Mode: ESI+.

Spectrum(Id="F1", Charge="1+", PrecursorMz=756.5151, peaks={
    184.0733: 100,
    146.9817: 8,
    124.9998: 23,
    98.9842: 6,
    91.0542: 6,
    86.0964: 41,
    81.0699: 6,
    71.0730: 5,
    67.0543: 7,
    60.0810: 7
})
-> Small ions: 91.0542 C7H7+, 86.0964 C5H12N+, 81.0699 C6H9+, 67.0543 C5H7+, 60.0810 C3H10N+. tR 3.5 min.

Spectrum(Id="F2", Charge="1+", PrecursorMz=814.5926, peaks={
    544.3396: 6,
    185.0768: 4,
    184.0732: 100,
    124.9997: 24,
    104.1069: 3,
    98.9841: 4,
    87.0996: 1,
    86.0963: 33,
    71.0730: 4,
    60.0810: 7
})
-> Ion formula probably C45H85NO9P+. Another ion of the same compound would help confirm this. Estimated probability 0.88. tR 3.8 min.
Peak assignments: 60.0810 C3H10N+; 86.0963 C5H12N+; 98.9841 H4O4P+; 124.9997 C2H6O4P+; 184.0732 C5H15NO4P+; 544.3396 C28H51NO7P+

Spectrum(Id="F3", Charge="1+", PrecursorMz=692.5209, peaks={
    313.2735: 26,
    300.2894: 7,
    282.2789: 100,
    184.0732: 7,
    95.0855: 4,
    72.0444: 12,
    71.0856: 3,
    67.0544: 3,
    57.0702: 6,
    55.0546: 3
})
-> Tentatively LNAPE 16:0/N-16:0, CCCCCCCCCCCCCCCC(=O)NCCOP(=O)(O)OCC(O)COC(=O)CCCCCCCCCCCCCCC or a related isomer (C37H74NO8P, [M+H]+). Class: Glycerophospholipids. Estimated probability 0.53. tR 3.7 min.
Chance of each structure for C37H74NO8P [M+H]+: LNAPE 16:0/N-16:0, CCCCCCCCCCCCCCCC(=O)NCCOP(=O)(O)OCC(O)COC(=O)CCCCCCCCCCCCCCC: 53%; CCCCCCCCCCCCCCCC(=O)NCCOP(=O)(O)OCC(COCCCCCCCCCCCCCC)OC(C)=O: 3%; other: 44%
Peak assignments: 57.0702 C4H9+; 72.0444 C3H6NO+; 184.0732 C5H15NO4P+; 282.2789 C18H36NO+; 300.2894 C18H38NO2+; 313.2735 C19H37O3+

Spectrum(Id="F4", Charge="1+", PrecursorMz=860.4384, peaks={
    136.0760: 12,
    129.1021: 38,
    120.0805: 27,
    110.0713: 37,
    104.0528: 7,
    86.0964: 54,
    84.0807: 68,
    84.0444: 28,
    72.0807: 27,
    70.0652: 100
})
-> Small ions: 136.0760 C8H10NO+, 129.1021 C6H13N2O+, 120.0805 C8H10N+, 110.0713 C5H8N3+, 86.0964 C5H12N+, 84.0807 C5H10N+, 84.0444 C4H6NO+, 72.0807 C4H10N+, 70.0652 C4H8N+. tR 6.0 min.

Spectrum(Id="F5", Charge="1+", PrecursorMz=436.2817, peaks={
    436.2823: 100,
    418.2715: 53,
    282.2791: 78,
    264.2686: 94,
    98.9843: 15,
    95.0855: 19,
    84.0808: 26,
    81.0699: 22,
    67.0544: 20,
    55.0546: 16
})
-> Likely the lipid LPE O-16:2 (C21H42NO6P, [M+H]+). Estimated probability 0.76. tR 3.0 min.
Peak assignments: 55.0546 C4H7+; 67.0544 C5H7+; 81.0699 C6H9+; 84.0808 C5H10N+; 95.0855 C7H11+; 98.9843 H4O4P+; 264.2686 C18H34N+; 282.2791 C18H36NO+; 418.2715 C21H41NO5P+; 436.2823 C21H43NO6P+ (precursor)

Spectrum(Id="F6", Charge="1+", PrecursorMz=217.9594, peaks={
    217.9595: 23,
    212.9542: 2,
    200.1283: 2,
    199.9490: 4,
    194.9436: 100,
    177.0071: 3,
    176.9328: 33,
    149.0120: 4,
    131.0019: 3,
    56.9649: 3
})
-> Likely salt cluster ion: C4H7NO3NaK2+. Estimated probability 0.97. tR 7.5 min.

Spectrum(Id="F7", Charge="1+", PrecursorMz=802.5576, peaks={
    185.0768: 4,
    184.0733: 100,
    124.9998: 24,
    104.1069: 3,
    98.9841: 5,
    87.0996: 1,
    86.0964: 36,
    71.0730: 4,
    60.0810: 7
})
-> Small ions: 86.0964 C5H12N+, 60.0810 C3H10N+. tR 3.5 min.

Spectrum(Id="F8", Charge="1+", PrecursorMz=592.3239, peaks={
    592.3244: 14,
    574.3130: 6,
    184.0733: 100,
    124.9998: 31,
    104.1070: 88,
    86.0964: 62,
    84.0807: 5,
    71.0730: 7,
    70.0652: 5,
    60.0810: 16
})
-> Tentatively 2-(prostaglandin H2)-glycero-3-phosphocholine, CCCCCC(O)C=CC1C2CC(OO2)C1CC=CCCCC(=O)OC(CO)COP(=O)([O-])OCC[N+](C)(C)C or a related isomer (C28H50NO10P, [M+H]+). Class: Fatty Acyls. Estimated probability 0.52. tR 2.7 min.
Chance of each structure for C28H50NO10P [M+H]+: 2-(prostaglandin H2)-glycero-3-phosphocholine, CCCCCC(O)C=CC1C2CC(OO2)C1CC=CCCCC(=O)OC(CO)COP(=O)([O-])OCC[N+](C)(C)C: 17%; 2-(prostaglandin E2)-glycero-3-phosphocholine, CCCCCC(O)C=CC1C(O)CC(=O)C1CC=CCCCC(=O)OC(CO)COP(=O)([O-])OCC[N+](C)(C)C: 12%; other: 71%
Peak assignments: 60.0810 C3H10N+; 70.0652 C4H8N+; 84.0807 C5H10N+; 86.0964 C5H12N+; 104.1070 C5H14NO+; 124.9998 C2H6O4P+; 184.0733 C5H15NO4P+; 574.3130 C28H49NO9P+; 592.3244 C28H51NO10P+ (precursor)

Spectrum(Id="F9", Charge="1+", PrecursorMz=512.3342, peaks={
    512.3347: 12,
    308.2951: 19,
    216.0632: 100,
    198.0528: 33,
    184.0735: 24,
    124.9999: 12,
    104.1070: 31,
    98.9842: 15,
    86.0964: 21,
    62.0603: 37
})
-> Ion C24H51NO8P+, likely [M+H]+ of C24H50NO8P; structure open. Class: Glycerophospholipids. Estimated probability 0.78. tR 3.0 min.
Peak assignments: 62.0603 C2H8NO+; 86.0964 C5H12N+; 98.9842 H4O4P+; 104.1070 C5H14NO+; 124.9999 C2H6O4P+; 184.0735 C5H15NO4P+; 198.0528 C5H13NO5P+; 216.0632 C5H15NO6P+; 308.2951 C20H38NO+; 512.3347 C24H51NO8P+ (precursor)

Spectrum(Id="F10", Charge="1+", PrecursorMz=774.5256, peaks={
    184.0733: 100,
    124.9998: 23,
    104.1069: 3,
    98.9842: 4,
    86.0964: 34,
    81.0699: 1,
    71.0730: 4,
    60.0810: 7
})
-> Small ions: 86.0964 C5H12N+, 60.0810 C3H10N+. tR 3.4 min.

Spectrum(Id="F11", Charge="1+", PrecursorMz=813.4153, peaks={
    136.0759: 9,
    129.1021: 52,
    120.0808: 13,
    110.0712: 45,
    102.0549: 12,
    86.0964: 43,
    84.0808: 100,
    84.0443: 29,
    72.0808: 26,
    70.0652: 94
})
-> Small ions: 136.0759 C8H10NO+, 129.1021 C6H13N2O+, 120.0808 C8H10N+, 110.0712 C5H8N3+, 102.0549 C4H8NO2+, 86.0964 C5H12N+, 84.0808 C5H10N+, 84.0443 C4H6NO+, 72.0808 C4H10N+, 70.0652 C4H8N+. tR 6.3 min.

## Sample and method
Sample origin: Mus musculus
Instrument: Q Exactive
This injection: treatment: uninfected control; setting: 2.5 cm from anus; health: healthy; method: reverse phase C8, positive ESI, Q Exactive Plus, ddMS2; time: 89 days post infection; material: large intestine tissue
Project: Mice GIMap Large-Intestine Positive
